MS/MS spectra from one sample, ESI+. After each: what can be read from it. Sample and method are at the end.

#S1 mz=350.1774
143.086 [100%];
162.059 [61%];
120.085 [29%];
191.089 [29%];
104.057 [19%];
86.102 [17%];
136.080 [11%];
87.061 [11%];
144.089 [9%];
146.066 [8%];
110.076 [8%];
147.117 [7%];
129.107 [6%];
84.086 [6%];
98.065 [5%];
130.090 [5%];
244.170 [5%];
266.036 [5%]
[M+H]+ of C14H27N3O5S; a weak lead is Ser-Met-Leu, CSCCC(NC(=O)C(N)CO)C(=O)NC(CC(C)C)C(=O)O or something close to it. Retention time: 183 s.
Candidates for C14H27N3O5S [M+H]+, with the chance of each: Ser-Met-Leu, CSCCC(NC(=O)C(N)CO)C(=O)NC(CC(C)C)C(=O)O (0.10) | Ser-Met-Ile, CCC(C)C(NC(=O)C(CCSC)NC(=O)C(N)CO)C(=O)O (0.05) | other (0.85)
Peaks: 120.085 C5H14NS+ | 136.080 C5H14NOS+ | 143.086 C11H11+ | 146.066 C6H12NOS+ | 147.117 C11H15+ | 162.059 C6H12NO2S+ | 191.089 C12H15S+ | 244.170 C11H22N3O3+

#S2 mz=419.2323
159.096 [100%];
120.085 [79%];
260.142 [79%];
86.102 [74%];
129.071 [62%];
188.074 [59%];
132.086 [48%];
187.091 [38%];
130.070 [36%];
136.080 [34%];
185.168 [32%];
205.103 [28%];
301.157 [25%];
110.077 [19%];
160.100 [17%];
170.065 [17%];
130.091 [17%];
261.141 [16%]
Best ion formula, uncertain: C21H31N4O5+. Retention time: 222 s.

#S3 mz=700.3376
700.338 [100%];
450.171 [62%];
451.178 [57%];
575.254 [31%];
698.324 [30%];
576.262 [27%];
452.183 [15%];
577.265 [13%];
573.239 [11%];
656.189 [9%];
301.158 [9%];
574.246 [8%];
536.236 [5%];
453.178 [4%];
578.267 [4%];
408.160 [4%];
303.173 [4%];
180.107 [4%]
Candidate ion formulas, none certain: C37H50NO12+ 0.13. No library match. Retention time: 257 s.

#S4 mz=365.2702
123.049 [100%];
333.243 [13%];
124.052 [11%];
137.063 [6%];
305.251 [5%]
Best ion formula, uncertain: C22H37O4+. Much of the strong signal is not assigned to this ion. Retention time: 447 s.

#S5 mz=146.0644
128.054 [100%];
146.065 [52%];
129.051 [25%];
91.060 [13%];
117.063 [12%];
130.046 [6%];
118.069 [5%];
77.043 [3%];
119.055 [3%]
Best ion formula, uncertain: C6H12NOS+. A better scan would help confirm this. Retention time: 178 s.
Peaks: 91.060 C4H11S+ (C2HNO lost) | 128.054 C6H10NS+ (H2O lost) | 146.065 precursor

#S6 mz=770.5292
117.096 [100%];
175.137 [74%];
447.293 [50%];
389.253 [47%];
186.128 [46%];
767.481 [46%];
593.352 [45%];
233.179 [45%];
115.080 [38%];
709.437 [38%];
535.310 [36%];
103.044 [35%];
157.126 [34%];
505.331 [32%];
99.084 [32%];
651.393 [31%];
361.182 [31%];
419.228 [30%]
Formula: undetermined. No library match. Retention time: 523 s.

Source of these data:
Species: Mus musculus
MS platform: impact
Time: day 28 post-infection
Health: Chagas disease (infected)
Material: feces
Extract: 50% methanol
Method: LC-MS C18 positive ESI, maXis Impact
Treatment: Trypanosoma cruzi infection (CL+Luc)
Infection phase: post
Latitude and longitude as deposited: 32.84 N, 117.26 W
Repository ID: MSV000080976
